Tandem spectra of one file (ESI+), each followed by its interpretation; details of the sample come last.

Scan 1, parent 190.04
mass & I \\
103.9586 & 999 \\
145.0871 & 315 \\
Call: Likely inorganic or metal-containing ion. A better scan would help confirm this. Confidence 0.78. tR 17.6 min.

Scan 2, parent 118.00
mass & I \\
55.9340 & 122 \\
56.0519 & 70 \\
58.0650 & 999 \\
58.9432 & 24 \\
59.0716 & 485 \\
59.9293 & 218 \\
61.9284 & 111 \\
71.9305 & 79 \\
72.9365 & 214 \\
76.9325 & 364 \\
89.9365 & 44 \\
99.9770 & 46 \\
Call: Likely inorganic or metal-containing ion. A better scan would help confirm this. Confidence 0.78. tR 17.6 min.

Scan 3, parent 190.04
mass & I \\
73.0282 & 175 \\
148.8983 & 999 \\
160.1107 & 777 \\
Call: Likely inorganic or metal-containing ion. A better scan would help confirm this. Confidence 0.78. tR 17.7 min.

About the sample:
Species: Mus musculus
Instrument: ABI Sciex 5600 TripleTOF
Genotype: Ahr heterozygous (Ahr+/-)
Treatment: none (chow diet)
Material: serum
Sample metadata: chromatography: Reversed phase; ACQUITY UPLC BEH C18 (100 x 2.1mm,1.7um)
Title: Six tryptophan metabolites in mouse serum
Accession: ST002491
